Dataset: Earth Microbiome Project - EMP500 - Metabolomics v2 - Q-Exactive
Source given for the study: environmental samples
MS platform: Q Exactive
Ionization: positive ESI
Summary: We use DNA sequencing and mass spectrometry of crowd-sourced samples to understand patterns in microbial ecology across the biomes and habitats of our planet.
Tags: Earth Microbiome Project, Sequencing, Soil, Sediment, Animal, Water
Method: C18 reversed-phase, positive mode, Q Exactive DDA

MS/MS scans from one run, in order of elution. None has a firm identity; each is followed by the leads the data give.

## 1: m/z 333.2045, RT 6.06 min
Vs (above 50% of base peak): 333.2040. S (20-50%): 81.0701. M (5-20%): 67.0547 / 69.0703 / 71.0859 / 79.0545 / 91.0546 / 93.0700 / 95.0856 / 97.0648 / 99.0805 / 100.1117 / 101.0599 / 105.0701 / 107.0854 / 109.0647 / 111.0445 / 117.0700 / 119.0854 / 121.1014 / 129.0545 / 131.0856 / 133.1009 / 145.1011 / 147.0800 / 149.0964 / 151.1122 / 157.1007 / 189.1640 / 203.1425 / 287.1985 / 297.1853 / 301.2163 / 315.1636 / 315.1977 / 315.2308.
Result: Ion formula probably C18H30NaO4+. Another ion of the same compound would help confirm this.
Peaks:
m/z 333.2040 C18H30NaO4+ precursor
m/z 287.1985 C17H28NaO2+
m/z 203.1425 C14H19O+
m/z 189.1640 C14H21+
m/z 157.1007 C12H13+
m/z 151.1122 C10H15O+
m/z 149.0964 C10H13O+
m/z 147.0800 C10H11O+
m/z 145.1011 C11H13+
m/z 133.1009 C10H13+
m/z 131.0856 C10H11+
m/z 129.0545 C6H9O3+
m/z 121.1014 C9H13+
m/z 119.0854 C9H11+
m/z 117.0700 C9H9+
m/z 111.0445 C6H7O2+
m/z 109.0647 C7H9O+
m/z 107.0854 C8H11+
m/z 105.0701 C8H9+
m/z 101.0599 C5H9O2+
m/z 99.0805 C6H11O+
m/z 97.0648 C6H9O+
m/z 95.0856 C7H11+
m/z 93.0700 C7H9+
m/z 91.0546 C7H7+
m/z 81.0701 C6H9+
m/z 79.0545 C6H7+
m/z 71.0859 C5H11+
m/z 69.0703 C5H9+
m/z 67.0547 C5H7+

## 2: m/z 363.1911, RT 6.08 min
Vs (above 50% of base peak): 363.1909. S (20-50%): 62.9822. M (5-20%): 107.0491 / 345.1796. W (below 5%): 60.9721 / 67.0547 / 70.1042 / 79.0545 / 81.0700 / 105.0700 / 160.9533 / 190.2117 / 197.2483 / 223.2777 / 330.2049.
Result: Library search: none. No formula scored well. Precursor loses H2O to 345.1796. By mass alone: 107.0491 C7H7O+, 105.0700 C8H9+, 81.0700 C6H9+, 79.0545 C6H7+, 67.0547 C5H7+.

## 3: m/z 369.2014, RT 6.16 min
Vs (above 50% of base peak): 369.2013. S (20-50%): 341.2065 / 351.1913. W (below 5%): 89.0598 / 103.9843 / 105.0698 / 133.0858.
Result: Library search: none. Formula candidates: C18H29N2O6+ (70% of fragment height). If right, neutral C18H28N2O6, [M+H]+. Under C18H29N2O6+: main product ions: 351.1913 C18H27N2O5+, 341.2065 C17H29N2O5+, 133.0858 C6H13O3+, 105.0698 C8H9+, 89.0598 C4H9O2+. Precursor loses H2O to 351.1913, CO to 341.2065.

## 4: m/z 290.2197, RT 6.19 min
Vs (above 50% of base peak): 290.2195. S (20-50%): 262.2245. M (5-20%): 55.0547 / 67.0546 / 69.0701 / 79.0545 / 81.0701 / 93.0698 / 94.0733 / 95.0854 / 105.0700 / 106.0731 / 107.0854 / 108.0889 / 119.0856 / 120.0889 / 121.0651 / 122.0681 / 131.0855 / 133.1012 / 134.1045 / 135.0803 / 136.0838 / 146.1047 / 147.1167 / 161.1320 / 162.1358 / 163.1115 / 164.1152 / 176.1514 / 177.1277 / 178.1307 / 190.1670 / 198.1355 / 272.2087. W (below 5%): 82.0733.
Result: The ion is C19H29O2+. The selected precursor is its M+1 isotope peak.

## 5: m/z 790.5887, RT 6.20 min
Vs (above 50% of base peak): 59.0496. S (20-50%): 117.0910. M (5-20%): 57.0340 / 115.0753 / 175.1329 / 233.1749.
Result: Likely CC(O)COC(C)COC(C)COC(C)COC(C)COC(C)COC(C)COC(C)COC(C)COC(C)COC(C)COC(C)COC(C)CO (C39H80O14, [M+NH4]+). Likely class: Organooxygen compounds.
Peaks:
m/z 233.1749 C12H25O4+
m/z 175.1329 C9H19O3+
m/z 117.0910 C6H13O2+
m/z 115.0753 C6H11O2+
m/z 59.0496 C3H7O+
m/z 57.0340 C3H5O+
Possible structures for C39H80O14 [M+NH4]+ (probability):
77% CC(O)COC(C)COC(C)COC(C)COC(C)COC(C)COC(C)COC(C)COC(C)COC(C)COC(C)COC(C)COC(C)CO
23% not listed

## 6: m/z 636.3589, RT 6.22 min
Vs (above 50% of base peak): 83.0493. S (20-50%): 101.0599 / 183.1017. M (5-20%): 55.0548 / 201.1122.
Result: C30H54NO13+; most likely C30H50O13 as [M+NH4]+. No structure assigned.
Peaks:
m/z 201.1122 C10H17O4+
m/z 183.1017 C10H15O3+
m/z 101.0599 C5H9O2+
m/z 83.0493 C5H7O+
m/z 55.0548 C4H7+

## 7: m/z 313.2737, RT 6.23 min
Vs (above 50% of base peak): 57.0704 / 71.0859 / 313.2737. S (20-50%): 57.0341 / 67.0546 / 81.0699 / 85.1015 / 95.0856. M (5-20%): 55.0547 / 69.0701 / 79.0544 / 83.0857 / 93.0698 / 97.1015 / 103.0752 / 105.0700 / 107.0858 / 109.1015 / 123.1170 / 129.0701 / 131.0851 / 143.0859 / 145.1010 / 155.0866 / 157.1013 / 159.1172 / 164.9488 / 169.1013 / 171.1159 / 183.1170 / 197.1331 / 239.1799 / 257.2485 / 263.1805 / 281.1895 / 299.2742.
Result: Likely the lipid MG 16:0 (C19H38O4, [M+H-H2O]+).
Peaks:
m/z 313.2737 C19H37O3+ precursor
m/z 257.2485 C16H33O2+
m/z 159.1172 C12H15+
m/z 145.1010 C11H13+
m/z 131.0851 C10H11+
m/z 123.1170 C9H15+
m/z 109.1015 C8H13+
m/z 107.0858 C8H11+
m/z 105.0700 C8H9+
m/z 103.0752 C5H11O2+
m/z 97.1015 C7H13+
m/z 95.0856 C7H11+
m/z 93.0698 C7H9+
m/z 85.1015 C6H13+
m/z 83.0857 C6H11+
m/z 81.0699 C6H9+
m/z 79.0544 C6H7+
m/z 71.0859 C5H11+
m/z 69.0701 C5H9+
m/z 67.0546 C5H7+
m/z 57.0704 C4H9+
m/z 57.0341 C3H5O+
m/z 55.0547 C4H7+

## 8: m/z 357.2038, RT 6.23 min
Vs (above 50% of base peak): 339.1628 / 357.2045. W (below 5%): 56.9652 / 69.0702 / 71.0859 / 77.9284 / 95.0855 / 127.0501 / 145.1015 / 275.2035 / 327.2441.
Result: Ion formula probably C20H30NaO4+. Another ion of the same compound would help confirm this.

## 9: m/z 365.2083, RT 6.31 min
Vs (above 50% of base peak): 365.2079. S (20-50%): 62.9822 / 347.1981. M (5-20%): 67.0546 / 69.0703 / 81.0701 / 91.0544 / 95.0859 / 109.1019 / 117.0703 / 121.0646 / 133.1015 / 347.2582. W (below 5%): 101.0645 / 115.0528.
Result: The ion is C22H30NaO3+. Another ion of the same compound would help confirm this.
Peaks:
m/z 365.2079 C22H30NaO3+ precursor
m/z 347.1981 C22H28NaO2+
m/z 133.1015 C10H13+
m/z 121.0646 C8H9O+
m/z 117.0703 C9H9+
m/z 109.1019 C8H13+
m/z 95.0859 C7H11+
m/z 91.0544 C7H7+
m/z 81.0701 C6H9+
m/z 69.0703 C5H9+
m/z 67.0546 C5H7+

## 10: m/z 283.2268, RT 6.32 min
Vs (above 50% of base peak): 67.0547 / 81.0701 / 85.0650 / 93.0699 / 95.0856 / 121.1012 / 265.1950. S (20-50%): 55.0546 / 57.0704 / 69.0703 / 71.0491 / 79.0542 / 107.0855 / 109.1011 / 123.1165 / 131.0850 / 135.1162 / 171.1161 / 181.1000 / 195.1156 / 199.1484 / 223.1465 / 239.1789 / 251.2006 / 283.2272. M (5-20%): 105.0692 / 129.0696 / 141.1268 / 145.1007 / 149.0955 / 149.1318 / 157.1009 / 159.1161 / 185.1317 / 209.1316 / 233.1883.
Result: Ion formula probably C17H31O3+. Another ion of the same compound would help confirm this.
Peaks:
m/z 283.2272 C17H31O3+ precursor
m/z 251.2006 C16H27O2+
m/z 199.1484 C15H19+
m/z 185.1317 C14H17+
m/z 149.1318 C11H17+
m/z 149.0955 C10H13O+
m/z 145.1007 C11H13+
m/z 141.1268 C9H17O+
m/z 135.1162 C10H15+
m/z 131.0850 C10H11+
m/z 129.0696 C10H9+
m/z 123.1165 C9H15+
m/z 121.1012 C9H13+
m/z 109.1011 C8H13+
m/z 107.0855 C8H11+
m/z 105.0692 C8H9+
m/z 95.0856 C7H11+
m/z 93.0699 C7H9+
m/z 85.0650 C5H9O+
m/z 81.0701 C6H9+
m/z 79.0542 C6H7+
m/z 71.0491 C4H7O+
m/z 69.0703 C5H9+
m/z 67.0547 C5H7+
m/z 57.0704 C4H9+
m/z 55.0546 C4H7+

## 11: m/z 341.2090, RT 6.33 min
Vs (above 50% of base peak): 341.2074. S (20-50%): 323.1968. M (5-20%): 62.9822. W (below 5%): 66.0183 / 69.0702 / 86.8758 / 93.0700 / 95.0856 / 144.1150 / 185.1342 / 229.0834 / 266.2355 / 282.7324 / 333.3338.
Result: Ion formula probably C20H30NaO3+. This scan alone may not settle the call.

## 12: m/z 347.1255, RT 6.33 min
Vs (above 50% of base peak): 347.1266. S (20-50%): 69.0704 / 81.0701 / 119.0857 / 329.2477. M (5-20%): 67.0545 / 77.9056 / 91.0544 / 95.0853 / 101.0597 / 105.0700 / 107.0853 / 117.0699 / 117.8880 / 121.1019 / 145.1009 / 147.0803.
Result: Ion formula probably C20H20NaO4+. This scan alone may not settle the call.
Peaks:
m/z 347.1266 C20H20NaO4+ precursor
m/z 147.0803 C10H11O+
m/z 145.1009 C11H13+
m/z 121.1019 C9H13+
m/z 119.0857 C9H11+
m/z 117.0699 C9H9+
m/z 107.0853 C8H11+
m/z 105.0700 C8H9+
m/z 101.0597 C5H9O2+
m/z 95.0853 C7H11+
m/z 91.0544 C7H7+
m/z 81.0701 C6H9+
m/z 69.0704 C5H9+
m/z 67.0545 C5H7+

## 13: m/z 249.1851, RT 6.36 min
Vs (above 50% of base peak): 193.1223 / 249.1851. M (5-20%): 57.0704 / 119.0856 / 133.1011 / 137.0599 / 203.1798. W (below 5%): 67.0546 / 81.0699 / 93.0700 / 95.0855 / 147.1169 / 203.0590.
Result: Likely 3',5'-Bis(tert-butyl)-4'-hydroxyacetophenone, CC(=O)c1cc(C(C)(C)C)c(O)c(C(C)(C)C)c1 (C16H24O2, [M+H]+).
Peaks:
m/z 249.1851 C16H25O2+ precursor
m/z 203.1798 C15H23+
m/z 193.1223 C12H17O2+ (piece *c1cc(C(C)=O)cc(C(C)(C)C)c1O)
m/z 147.1169 C11H15+
m/z 137.0599 C8H9O2+
m/z 133.1011 C10H13+
m/z 119.0856 C9H11+
m/z 95.0855 C7H11+
m/z 93.0700 C7H9+
m/z 81.0699 C6H9+
m/z 67.0546 C5H7+
m/z 57.0704 C4H9+ (piece *C(C)(C)C)
Possible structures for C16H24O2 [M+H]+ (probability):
70% 3',5'-Bis(tert-butyl)-4'-hydroxyacetophenone, CC(=O)c1cc(C(C)(C)C)c(O)c(C(C)(C)C)c1
3% 1-(3,5-ditert-butyl-2-hydroxyphenyl)ethanone, CC(=O)c1cc(C(C)(C)C)cc(C(C)(C)C)c1O
3% 7-tert-butyl-2,2,8-trimethyl-3,4-dihydrochromen-6-ol, Cc1c2c(cc(O)c1C(C)(C)C)CCC(C)(C)O2
24% not listed

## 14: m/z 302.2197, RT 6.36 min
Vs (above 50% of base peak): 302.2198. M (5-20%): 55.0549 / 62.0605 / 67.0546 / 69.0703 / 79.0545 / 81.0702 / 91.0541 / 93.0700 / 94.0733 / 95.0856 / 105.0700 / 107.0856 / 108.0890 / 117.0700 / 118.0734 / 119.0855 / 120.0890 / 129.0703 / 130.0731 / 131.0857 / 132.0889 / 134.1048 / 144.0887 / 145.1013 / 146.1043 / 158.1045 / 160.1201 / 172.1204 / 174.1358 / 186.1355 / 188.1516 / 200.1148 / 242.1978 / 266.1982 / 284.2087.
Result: The ion is C20H29O2+. The selected precursor is its M+1 isotope peak.

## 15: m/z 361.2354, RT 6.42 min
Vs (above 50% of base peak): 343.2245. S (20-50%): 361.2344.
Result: Ion formula probably C20H34NaO4+.
Peaks:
m/z 361.2344 C20H34NaO4+ precursor
m/z 343.2245 C20H32NaO3+

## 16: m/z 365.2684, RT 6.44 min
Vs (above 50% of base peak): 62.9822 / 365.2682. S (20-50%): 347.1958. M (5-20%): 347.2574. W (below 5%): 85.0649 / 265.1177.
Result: The ion is C22H37O4+. This scan alone may not settle the call.
